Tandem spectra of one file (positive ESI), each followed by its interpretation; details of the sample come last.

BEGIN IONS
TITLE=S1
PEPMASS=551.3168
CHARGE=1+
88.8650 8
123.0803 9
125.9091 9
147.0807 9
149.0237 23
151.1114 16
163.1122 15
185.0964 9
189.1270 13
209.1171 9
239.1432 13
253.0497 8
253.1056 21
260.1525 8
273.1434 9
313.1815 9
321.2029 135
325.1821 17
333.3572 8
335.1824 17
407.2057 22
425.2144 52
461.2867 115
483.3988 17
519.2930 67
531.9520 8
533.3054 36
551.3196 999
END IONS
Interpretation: Ion formula probably C28H48NaO9+. (p = 0.58). It comes off at 17.9 min.
Assigned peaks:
- 551.3196 precursor
- 519.2930 C27H44NaO8+ loss of CH4O
- 461.2867 C25H42NaO6+ loss of C3H6O3
- 425.2144 C20H34NaO8+
- 335.1824 C17H28NaO5+
- 321.2029 C17H30NaO4+
- 253.1056 C13H17O5+
- 239.1432 C17H19O+
- 209.1171 C12H17O3+
- 189.1270 C13H17O+
- 185.0964 C13H13O+
- 163.1122 C11H15O+
- 151.1114 C10H15O+
- 149.0237 C8H5O3+
- 147.0807 C10H11O+
- 123.0803 C8H11O+

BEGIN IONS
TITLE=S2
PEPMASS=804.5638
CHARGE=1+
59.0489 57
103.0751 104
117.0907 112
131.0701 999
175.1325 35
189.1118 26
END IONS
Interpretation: C39H82NO15+; most likely C39H78O15 as [M+NH4]+. No structure assigned. (p = 0.77). It comes off at 18.0 min.
Candidates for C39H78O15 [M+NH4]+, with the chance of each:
- CC(O)COC(C)COC(C)COC(C)COC(C)COC(C)COC(C)COC(C)COC(C)COC(C)COC(C)COC(C)COC(C)C(=O)O (in silico), p=0.07
- CC(O)COC(C)COC(C)COC(C)COC(C)COC(C)COC(C)COC(C)COC(C)COC(C)COC(C)COC(C)COCCC(=O)O, p=0.06
- something else, p=0.87
Assigned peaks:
- 131.0701 C6H11O3+
- 117.0907 C6H13O2+
- 103.0751 C5H11O2+
- 59.0489 C3H7O+

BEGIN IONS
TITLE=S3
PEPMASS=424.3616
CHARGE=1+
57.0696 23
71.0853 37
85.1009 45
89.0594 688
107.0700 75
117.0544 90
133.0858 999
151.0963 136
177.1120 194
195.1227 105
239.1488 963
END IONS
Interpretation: [M+NH4]+ of C22H46O6; probably Laureth-5, CCCCCCCCCCCCOCCOCCOCCOCCOCCO or a near isomer. Class: Organooxygen compounds. (p = 0.77). It comes off at 19.0 min.
Candidates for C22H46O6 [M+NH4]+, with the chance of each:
- Laureth-5, CCCCCCCCCCCCOCCOCCOCCOCCOCCO, p=0.48
- CCCCCCCCCCC(C)OCCOCCOCCOCCOCCO, p=0.17
- CCCCCCCCCC(CC)OCCOCCOCCOCCOCCO, p=0.09
- CCCCCCCC(CCCC)OCCOCCOCCOCCOCCO, p=0.04
- something else, p=0.22
Assigned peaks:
- 239.1488 C10H23O6+
- 195.1227 C8H19O5+
- 151.0963 C6H15O4+
- 117.0544 C5H9O3+
- 107.0700 C4H11O3+
- 85.1009 C6H13+

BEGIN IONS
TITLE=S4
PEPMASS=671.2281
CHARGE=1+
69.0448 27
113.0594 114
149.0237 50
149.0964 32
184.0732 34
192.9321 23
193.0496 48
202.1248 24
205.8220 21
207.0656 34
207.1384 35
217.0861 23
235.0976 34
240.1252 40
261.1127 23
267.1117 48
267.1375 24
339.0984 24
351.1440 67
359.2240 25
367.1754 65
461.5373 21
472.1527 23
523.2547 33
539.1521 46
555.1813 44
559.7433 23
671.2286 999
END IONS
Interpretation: Ion formula probably C32H40NaO14+. A better scan would help confirm this. (p = 0.83). It comes off at 18.4 min.
Assigned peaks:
- 671.2286 precursor
- 555.1813 C27H32NaO11+
- 539.1521 C26H28NaO11+
- 472.1527 C19H29NaO12+•
- 367.1754 C19H27O7+
- 351.1440 C18H23O7+
- 339.0984 C21H16NaO3+
- 267.1375 C18H19O2+
- 217.0861 C13H13O3+
- 207.1384 C13H19O2+
- 207.0656 C11H11O4+
- 193.0496 C10H9O4+
- 184.0732 C9H12O4+•
- 149.0964 C10H13O+
- 149.0237 C8H5O3+
- 113.0594 C6H9O2+

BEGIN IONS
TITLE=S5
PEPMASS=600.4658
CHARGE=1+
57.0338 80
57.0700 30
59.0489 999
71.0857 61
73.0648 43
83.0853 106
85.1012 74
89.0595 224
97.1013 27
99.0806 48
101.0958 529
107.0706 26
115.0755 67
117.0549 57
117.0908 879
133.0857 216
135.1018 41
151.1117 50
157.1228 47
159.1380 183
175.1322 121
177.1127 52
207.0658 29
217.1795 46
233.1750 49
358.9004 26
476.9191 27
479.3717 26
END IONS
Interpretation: C30H66NO10+; most likely C30H62O10 as [M+NH4]+. No structure assigned. (p = 0.87). It comes off at 18.6 min.
Assigned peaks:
- 233.1750 C12H25O4+
- 217.1795 C12H25O3+
- 177.1127 C8H17O4+
- 175.1322 C9H19O3+
- 159.1380 C9H19O2+
- 157.1228 C9H17O2+
- 151.1117 C10H15O+
- 135.1018 C6H15O3+
- 133.0857 C6H13O3+
- 117.0908 C6H13O2+
- 117.0549 C5H9O3+
- 115.0755 C6H11O2+
- 101.0958 C6H13O+
- 99.0806 C6H11O+
- 89.0595 C4H9O2+
- 85.1012 C6H13+
- 83.0853 C6H11+
- 73.0648 C4H9O+
- 71.0857 C5H11+
- 59.0489 C3H7O+
- 57.0338 C3H5O+

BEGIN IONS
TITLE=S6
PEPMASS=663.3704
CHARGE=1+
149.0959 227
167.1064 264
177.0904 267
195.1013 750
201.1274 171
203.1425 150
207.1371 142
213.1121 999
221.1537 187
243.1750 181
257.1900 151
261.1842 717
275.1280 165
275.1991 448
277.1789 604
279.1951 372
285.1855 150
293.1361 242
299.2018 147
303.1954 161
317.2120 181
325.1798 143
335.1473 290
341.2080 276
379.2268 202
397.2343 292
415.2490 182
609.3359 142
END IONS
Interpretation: Ion formula probably C36H55O11+. (p = 0.78). It comes off at 18.5 min.
Assigned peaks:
- 379.2268 C25H31O3+
- 335.1473 C18H23O6+
- 325.1798 C21H25O3+
- 303.1954 C19H27O3+
- 279.1951 C17H27O3+
- 277.1789 C17H25O3+
- 275.1991 C18H27O2+
- 275.1280 C16H19O4+
- 261.1842 C17H25O2+
- 257.1900 C18H25O+
- 221.1537 C14H21O2+
- 213.1121 C11H17O4+
- 207.1371 C13H19O2+
- 203.1425 C14H19O+
- 201.1274 C14H17O+
- 195.1013 C11H15O3+
- 177.0904 C11H13O2+
- 167.1064 C10H15O2+
- 149.0959 C10H13O+

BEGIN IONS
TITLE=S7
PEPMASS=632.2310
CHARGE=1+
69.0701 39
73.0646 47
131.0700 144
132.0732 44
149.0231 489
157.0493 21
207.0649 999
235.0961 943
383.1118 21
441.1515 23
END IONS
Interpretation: Ion formula probably C31H38NO13+. (p = 0.51). It comes off at 16.7 min.
Assigned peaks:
- 235.0961 C13H15O4+
- 207.0649 C11H11O4+
- 149.0231 C8H5O3+
- 131.0700 C6H11O3+
- 73.0646 C4H9O+

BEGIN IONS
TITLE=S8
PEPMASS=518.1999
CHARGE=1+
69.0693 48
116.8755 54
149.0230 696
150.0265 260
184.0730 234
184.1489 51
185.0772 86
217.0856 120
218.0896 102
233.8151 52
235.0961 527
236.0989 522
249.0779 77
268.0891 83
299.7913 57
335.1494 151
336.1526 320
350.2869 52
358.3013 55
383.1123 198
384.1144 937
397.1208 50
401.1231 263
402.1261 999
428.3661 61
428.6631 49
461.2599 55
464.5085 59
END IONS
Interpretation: Ion formula C26H32NO10+; adduct and structure open. A better scan would help confirm this. Some main peaks are unassigned, so the spectrum may be mixed. It comes off at 16.5 min.

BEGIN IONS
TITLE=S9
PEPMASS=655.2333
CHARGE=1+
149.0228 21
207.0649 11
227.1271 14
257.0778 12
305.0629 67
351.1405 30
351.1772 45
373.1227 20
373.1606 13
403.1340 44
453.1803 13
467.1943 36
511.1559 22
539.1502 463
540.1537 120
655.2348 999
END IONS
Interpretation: C32H40NaO13+; most likely C32H40O13 as [M+Na]+. No structure assigned. (p = 0.79). It comes off at 18.0 min.
Assigned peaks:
- 655.2348 precursor
- 539.1502 C26H28NaO11+
- 511.1559 C25H28NaO10+
- 351.1772 C17H28NaO6+
- 351.1405 C16H24NaO7+
- 305.0629 C13H14NaO7+
- 149.0228 C8H5O3+

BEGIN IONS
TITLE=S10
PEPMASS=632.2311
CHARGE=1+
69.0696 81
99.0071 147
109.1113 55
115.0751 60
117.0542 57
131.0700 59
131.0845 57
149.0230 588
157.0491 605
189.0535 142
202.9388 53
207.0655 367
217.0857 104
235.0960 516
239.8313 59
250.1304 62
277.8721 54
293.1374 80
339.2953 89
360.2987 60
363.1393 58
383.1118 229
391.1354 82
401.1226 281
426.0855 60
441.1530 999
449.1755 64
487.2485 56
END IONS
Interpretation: Low-mass fragments fit 157.0491 C7H9O4+, 131.0700 C6H11O3+, 117.0542 C5H9O3+, 115.0751 C6H11O2+, 99.0071 C4H3O3+, 69.0696 C5H9+. It comes off at 17.3 min.

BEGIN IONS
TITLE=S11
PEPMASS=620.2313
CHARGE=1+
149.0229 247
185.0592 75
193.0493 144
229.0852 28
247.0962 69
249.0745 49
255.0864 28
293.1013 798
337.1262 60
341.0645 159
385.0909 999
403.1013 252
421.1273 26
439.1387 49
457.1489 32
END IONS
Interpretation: Ion formula probably C30H38NO13+. (p = 0.51). It comes off at 16.1 min.
Assigned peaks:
- 439.1387 C24H23O8+
- 403.1013 C20H19O9+
- 385.0909 C20H17O8+
- 341.0645 C18H13O7+
- 293.1013 C15H17O6+
- 249.0745 C13H13O5+
- 247.0962 C14H15O4+
- 193.0493 C10H9O4+
- 185.0592 C12H9O2+
- 149.0229 C8H5O3+

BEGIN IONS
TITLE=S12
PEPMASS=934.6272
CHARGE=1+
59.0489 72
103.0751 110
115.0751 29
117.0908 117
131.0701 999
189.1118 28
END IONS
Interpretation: Low-mass fragments fit 131.0701 C6H11O3+, 117.0908 C6H13O2+, 103.0751 C5H11O2+, 59.0489 C3H7O+. It comes off at 18.8 min.

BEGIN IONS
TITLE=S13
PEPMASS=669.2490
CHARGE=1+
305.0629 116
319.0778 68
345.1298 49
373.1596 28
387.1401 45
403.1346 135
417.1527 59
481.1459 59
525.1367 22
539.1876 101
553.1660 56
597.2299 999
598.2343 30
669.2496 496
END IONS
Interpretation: Ion formula probably C33H42NaO13+. (p = 0.58). It comes off at 17.7 min.
Assigned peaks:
- 669.2496 precursor
- 553.1660 C27H30NaO11+
- 539.1876 C27H32NaO10+
- 481.1459 C24H26NaO9+
- 417.1527 C22H25O8+
- 403.1346 C19H24NaO8+
- 387.1401 C19H24NaO7+
- 345.1298 C17H22NaO6+
- 319.0778 C14H16NaO7+
- 305.0629 C13H14NaO7+

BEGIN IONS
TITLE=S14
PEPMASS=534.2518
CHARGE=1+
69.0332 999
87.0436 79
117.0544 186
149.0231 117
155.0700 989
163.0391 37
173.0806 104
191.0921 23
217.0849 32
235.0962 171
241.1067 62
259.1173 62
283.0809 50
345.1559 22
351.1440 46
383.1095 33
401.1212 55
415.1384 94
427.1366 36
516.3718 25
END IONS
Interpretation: C24H40NO12+; most likely C24H36O12 as [M+NH4]+. No structure assigned. (p = 0.82). It comes off at 16.6 min.
Candidates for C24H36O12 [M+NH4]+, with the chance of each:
- CC1CC(=O)OC(C)CC(=O)OC(C)CC(=O)OC(C)CC(=O)OC(C)CC(=O)OC(C)CC(=O)O1, p=0.41
- something else, p=0.59
Assigned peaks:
- 283.0809 C13H15O7+
- 259.1173 C12H19O6+
- 241.1067 C12H17O5+
- 235.0962 C13H15O4+
- 173.0806 C8H13O4+
- 155.0700 C8H11O3+
- 149.0231 C8H5O3+
- 117.0544 C5H9O3+
- 87.0436 C4H7O2+
- 69.0332 C4H5O+

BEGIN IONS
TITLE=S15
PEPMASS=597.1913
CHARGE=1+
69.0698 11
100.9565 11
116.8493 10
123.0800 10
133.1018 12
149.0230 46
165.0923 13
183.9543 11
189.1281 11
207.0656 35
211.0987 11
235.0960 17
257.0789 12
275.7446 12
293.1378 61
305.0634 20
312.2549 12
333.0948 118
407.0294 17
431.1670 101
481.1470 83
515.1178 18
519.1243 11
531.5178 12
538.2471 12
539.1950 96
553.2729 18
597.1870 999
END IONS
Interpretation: Low-mass fragments fit 123.0800 C8H11O+, 69.0698 C5H9+. It comes off at 17.4 min.

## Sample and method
Source given for the study: environmental samples
Acquired on: LTQ Orbitrap Elite
Study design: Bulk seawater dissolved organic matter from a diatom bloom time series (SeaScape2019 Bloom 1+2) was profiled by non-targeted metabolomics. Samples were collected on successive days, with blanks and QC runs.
Extract: solid phase extraction, PPL 200 mg
Material: bulk seawater dissolved organic matter
Title: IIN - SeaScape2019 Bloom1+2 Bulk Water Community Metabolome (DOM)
